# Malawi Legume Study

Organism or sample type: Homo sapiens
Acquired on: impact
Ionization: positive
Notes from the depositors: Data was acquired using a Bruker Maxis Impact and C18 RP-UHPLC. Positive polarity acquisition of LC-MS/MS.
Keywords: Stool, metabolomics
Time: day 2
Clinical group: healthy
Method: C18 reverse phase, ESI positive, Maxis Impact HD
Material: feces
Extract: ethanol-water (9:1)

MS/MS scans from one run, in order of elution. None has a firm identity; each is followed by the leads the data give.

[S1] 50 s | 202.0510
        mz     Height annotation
   122.094       1000 C6H13NNa+ (SO3 lost)
   202.047        324
    83.086         96 C6H11+ (piece *C1CCCCC1)
   170.061         81
   178.994         81
   131.955         68
   143.992         68
   137.061         61
   152.024         61
   163.112         61
Annotation: Likely Cyclamate, O=S(=O)(O)NC1CCCCC1 (C6H13NO3S, [M+Na]+).
Candidates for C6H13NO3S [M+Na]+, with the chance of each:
Cyclamate, O=S(=O)(O)NC1CCCCC1 (0.78)
other (0.22)

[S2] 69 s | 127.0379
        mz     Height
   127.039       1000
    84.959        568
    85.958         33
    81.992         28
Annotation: Tentative composition C6H7O3+. A better scan would help confirm this.

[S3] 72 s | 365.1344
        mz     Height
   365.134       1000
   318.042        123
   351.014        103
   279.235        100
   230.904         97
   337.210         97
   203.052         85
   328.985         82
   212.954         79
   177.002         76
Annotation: Tentative composition C20H22NaO5+. This ion alone may not settle the call.

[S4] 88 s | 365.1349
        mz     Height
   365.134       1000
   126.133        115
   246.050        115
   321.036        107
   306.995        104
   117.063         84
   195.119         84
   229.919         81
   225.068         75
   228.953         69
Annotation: Tentative composition C20H22NaO5+. This ion alone may not settle the call.

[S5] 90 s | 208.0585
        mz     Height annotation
   162.055       1000 C9H8NO2+ (CH2O2 lost)
   190.046        253
   208.061        209 C10H10NO4+ (precursor)
   191.050        128
    84.961        112
   205.118         95
   180.072         88
   134.059         81
   144.044         81 C9H6NO+ (CH2O2 + H2O lost)
   166.108         78
Annotation: Tentative composition C10H10NO4+. A better scan would help confirm this.

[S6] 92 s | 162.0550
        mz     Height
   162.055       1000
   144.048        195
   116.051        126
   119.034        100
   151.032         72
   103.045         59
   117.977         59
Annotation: Ion formula C9H8NO2+; adduct and structure open. Possibly formed in the source.

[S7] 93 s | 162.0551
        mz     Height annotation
   162.056       1000 C9H8NO2+ (precursor)
   134.060        358 C8H8NO+ (CO lost)
   144.046        303 C9H6NO+ (H2O lost)
   116.051        229 C8H6N+ (CH2O2 lost)
   151.028        117
   160.018         71
   132.973         66
   137.955         63
   145.056         63
   139.982         60
Annotation: C9H8NO2+; most likely C9H7NO2 as [M+H]+. No structure assigned. A better scan would help confirm this.

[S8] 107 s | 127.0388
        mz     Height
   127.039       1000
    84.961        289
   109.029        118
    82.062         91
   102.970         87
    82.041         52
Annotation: Tentative composition C6H7O3+.

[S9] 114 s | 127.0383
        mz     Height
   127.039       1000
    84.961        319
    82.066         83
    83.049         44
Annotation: Tentative composition C6H7O3+. A better scan would help confirm this.

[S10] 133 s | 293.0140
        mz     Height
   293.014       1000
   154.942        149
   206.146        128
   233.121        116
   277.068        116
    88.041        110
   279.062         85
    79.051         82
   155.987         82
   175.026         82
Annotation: Tentative composition C9H10N4NaO2S2+. A better scan would help confirm this.

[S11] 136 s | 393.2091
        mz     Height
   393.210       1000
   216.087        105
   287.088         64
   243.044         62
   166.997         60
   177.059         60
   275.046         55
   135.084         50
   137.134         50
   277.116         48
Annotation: Ion formula C16H34NaO9+; adduct and structure open. This ion alone may not settle the call.

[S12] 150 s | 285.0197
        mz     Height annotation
   156.013       1000 C6H6NO2S+
   157.014        221
    92.051        209
   108.048        184
   243.024         93
   130.014         84
   177.057         81
   283.159         77
   203.030         74 C10H7N2OS+ (H3ClN2O lost)
   153.026         70
Annotation: [M+H]+ of C10H9ClN4O2S; best candidate, uncertain: Sulfaclozine, Nc1ccc(S(=O)(=O)Nc2cncc(Cl)n2)cc1. Class: Benzene and substituted derivatives.
Candidates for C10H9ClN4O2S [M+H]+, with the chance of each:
Sulfaclozine, Nc1ccc(S(=O)(=O)Nc2cncc(Cl)n2)cc1 (0.58)
Sulfachloropyridazine, Nc1ccc(S(=O)(=O)Nc2ccc(Cl)nn2)cc1 (0.31)
sulfachlorpyrazine, Nc1ccc(S(=O)(=O)Nc2cnc(Cl)cn2)cc1 (0.03)
other (0.08)

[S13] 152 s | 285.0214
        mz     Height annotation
   156.011       1000 C6H6NO2S+ (piece *S(=O)(=O)c1ccc(N)cc1)
   285.021        640 C10H10ClN4O2S+ (precursor)
    92.050        133 C6H6N+ (piece *c1ccc(N)cc1)
   108.044        115  C6H6NO+
   157.015         83
   130.016         65 C4H5ClN3+ (piece *Nc1ccc(Cl)nn1)
   250.039         38
   251.085         37
   260.113         34
   155.961         29
Annotation: Likely Sulfachloropyridazine, Nc1ccc(S(=O)(=O)Nc2ccc(Cl)nn2)cc1 (C10H9ClN4O2S, [M+H]+).
Candidates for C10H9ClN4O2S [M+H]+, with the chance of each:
Sulfachloropyridazine, Nc1ccc(S(=O)(=O)Nc2ccc(Cl)nn2)cc1 (0.87)
Sulfaclozine, Nc1ccc(S(=O)(=O)Nc2cncc(Cl)n2)cc1 (0.04)
other (0.09)

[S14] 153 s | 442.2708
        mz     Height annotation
   442.270       1000 C25H36N3O4+ (precursor)
   206.118        372 C12H16NO2+
   440.261         89
   276.208         78 C16H26N3O+
   294.216         75 C16H28N3O2+
   205.132         72 C12H17N2O+
   277.192         52 C16H25N2O2+
   207.122         41
   147.046         25  C9H7O2+
   425.243         25 C25H33N2O4+ (NH3 lost)
Annotation: C25H36N3O4+; most likely C25H35N3O4 as [M+H]+. No structure assigned.
Candidates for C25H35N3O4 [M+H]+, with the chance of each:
NCCCCN(CCCNC(=O)CCc1ccc(O)cc1)C(=O)CCc1ccc(O)cc1 (in silico) (0.11)
O=C(CCc1ccc(O)cc1)NCCCCNCCCNC(=O)CCc1ccc(O)cc1 (in silico) (0.05)
other (0.84)

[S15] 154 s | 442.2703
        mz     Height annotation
   442.270       1000 C25H36N3O4+ (precursor)
   206.119        328 C12H16NO2+
   294.219         63 C16H28N3O2+
   207.121         48
   425.242         48 C25H33N2O4+ (NH3 lost)
   276.207         47 C16H26N3O+
   277.193         44
   205.136         43 C12H17N2O+
   440.252         30
   278.191         19
Annotation: C25H36N3O4+; most likely C25H35N3O4 as [M+H]+. No structure assigned. Class: Phenols.
Candidates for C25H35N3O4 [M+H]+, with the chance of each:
NCCCCN(CCCNC(=O)CCc1ccc(O)cc1)C(=O)CCc1ccc(O)cc1 (in silico) (0.11)
O=C(CCc1ccc(O)cc1)NCCCCNCCCNC(=O)CCc1ccc(O)cc1 (in silico) (0.05)
other (0.84)

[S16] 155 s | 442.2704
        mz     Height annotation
   442.270       1000 C25H36N3O4+ (precursor)
   206.118        270 C12H16NO2+
   205.135         70 C12H17N2O+
   425.245         66 C25H33N2O4+ (NH3 lost)
   277.191         55 C16H25N2O2+
   294.219         49 C16H28N3O2+
   276.209         47 C16H26N3O+
   207.121         37
   220.135         37 C13H18NO2+
   149.060         25  C9H9O2+
Annotation: C25H36N3O4+; most likely C25H35N3O4 as [M+H]+. No structure assigned. Class: Phenols.
Candidates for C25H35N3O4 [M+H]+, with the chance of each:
NCCCCN(CCCNC(=O)CCc1ccc(O)cc1)C(=O)CCc1ccc(O)cc1 (in silico) (0.11)
O=C(CCc1ccc(O)cc1)NCCCCNCCCNC(=O)CCc1ccc(O)cc1 (in silico) (0.05)
other (0.84)

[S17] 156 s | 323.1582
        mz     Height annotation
   182.082       1000 C9H12NO3+
   164.070        339 C9H10NO2+
   124.075        299 C7H10NO+
   136.075        243 C8H10NO+
   321.096         95
   145.050         62  C6H9O4+
   233.020         58
   183.084         55
   230.035         46
   283.006         42
Annotation: Tentative composition C16H23N2O5+.

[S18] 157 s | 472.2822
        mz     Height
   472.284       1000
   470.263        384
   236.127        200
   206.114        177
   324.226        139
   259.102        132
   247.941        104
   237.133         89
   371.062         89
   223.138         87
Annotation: Tentative composition C26H38N3O5+. A better scan would help confirm this.

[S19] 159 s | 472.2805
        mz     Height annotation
   472.281       1000 C26H38N3O5+ (precursor)
   206.121        149
   205.133         89 C12H17N2O+
   236.124         76 C8H18N3O5+
   307.210         57 C22H27O+
   324.224         50
   137.061         48  C8H9O2+
   218.122         36
   253.158         34
   455.262         34
Annotation: C26H38N3O5+; most likely C26H37N3O5 as [M+H]+. No structure assigned. A better scan would help confirm this.

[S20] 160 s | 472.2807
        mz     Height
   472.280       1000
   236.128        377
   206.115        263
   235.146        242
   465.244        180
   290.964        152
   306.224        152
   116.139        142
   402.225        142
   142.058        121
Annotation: Tentative composition C26H38N3O5+. A better scan would help confirm this.

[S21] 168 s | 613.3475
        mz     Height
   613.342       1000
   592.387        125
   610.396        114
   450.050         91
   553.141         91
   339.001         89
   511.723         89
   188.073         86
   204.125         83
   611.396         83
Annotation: Tentative composition C26H54NaO14+. This ion alone may not settle the call.

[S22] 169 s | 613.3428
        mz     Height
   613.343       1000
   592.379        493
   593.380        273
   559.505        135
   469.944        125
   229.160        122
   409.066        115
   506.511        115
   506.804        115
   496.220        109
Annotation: Tentative composition C26H54NaO14+. This ion alone may not settle the call.

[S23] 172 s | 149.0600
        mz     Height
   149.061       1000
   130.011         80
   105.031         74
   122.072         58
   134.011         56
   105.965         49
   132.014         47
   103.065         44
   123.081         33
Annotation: Ion formula C9H9O2+; adduct and structure open. A better scan would help confirm this.

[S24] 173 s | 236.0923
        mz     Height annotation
   162.055       1000 C9H8NO2+ (C3H6O2 lost)
   190.049        637 C10H8NO3+ (C2H6O lost)
   236.095        173 C12H14NO4+ (precursor)
   159.008        110
   134.062         68  C8H8NO+
   213.068         68
   213.950         68
   131.121         66
   148.029         63
   188.963         63
Annotation: C12H14NO4+; most likely C12H13NO4 as [M+H]+. No structure assigned. A better scan would help confirm this.

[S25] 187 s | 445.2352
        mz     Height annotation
   233.081       1000 C13H13O4+
   445.235        332 C24H33N2O6+ (precursor)
   250.141        165
   234.086        157
   267.174        131
   233.052        115
   234.062        104
   229.075         94 C16H9N2+
   152.042         92
   303.108         81
Annotation: Tentative composition C24H33N2O6+. A better scan would help confirm this.
Candidates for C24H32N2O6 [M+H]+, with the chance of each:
JBIR-94, COc1cc(CCC(=O)NCCCCNC(=O)CCc2ccc(O)c(OC)c2)ccc1O (0.28)
other (0.72)

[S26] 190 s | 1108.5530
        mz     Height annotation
  1108.557       1000 C52H86NO24+ (precursor)
  1048.527        450 C50H82NO22+ (C2H4O2 lost)
  1049.538        302
  1091.558        109
  1050.524        102 C49H80NO23+ (C3H6O lost)
   145.050        100  C6H9O4+
   255.212        100  C19H27+
   217.085         95 C13H13O3+
   145.028         90  C9H5O2+
  1030.504         88 C46H80NO24+ (C6H6 lost)
Annotation: Tentative composition C52H86NO24+. A better scan would help confirm this.

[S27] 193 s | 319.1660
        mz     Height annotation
   194.081       1000 C10H12NO3+
   166.084        827
   319.165        699 C17H23N2O4+ (precursor)
   148.075        667 C9H10NO+
   304.118        553
   301.158        382 C17H21N2O3+ (H2O lost)
   273.163        255 C16H21N2O2+ (CH2O2 lost)
   167.092        195
   216.101        182 C13H14NO2+
   134.059        160  C8H8NO+
Annotation: Tentative composition C17H23N2O4+.
Candidates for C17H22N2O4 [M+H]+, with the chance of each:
CCc1c(Cc2[nH]c(C(=O)O)c(C)c2CC)[nH]c(C(=O)O)c1C (0.23)
other (0.77)

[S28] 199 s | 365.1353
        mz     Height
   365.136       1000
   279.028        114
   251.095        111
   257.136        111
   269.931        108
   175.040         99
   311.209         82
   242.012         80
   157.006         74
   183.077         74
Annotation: Tentative composition C20H22NaO5+. This ion alone may not settle the call.

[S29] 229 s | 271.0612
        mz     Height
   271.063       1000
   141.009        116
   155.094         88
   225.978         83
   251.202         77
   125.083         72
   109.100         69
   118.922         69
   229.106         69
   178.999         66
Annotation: Tentative composition C15H11O5+. A better scan would help confirm this.

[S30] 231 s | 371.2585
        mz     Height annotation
   353.251       1000 C24H33O2+ (H2O lost)
   371.258        856 C24H35O3+ (precursor)
   335.239        384 C24H31O+ (2 H2O lost)
   354.242        215
   195.135        155
   130.078        147
   349.005        133
   355.254        121
   276.078        119
   312.072        119
Annotation: Tentative composition C24H35O3+.
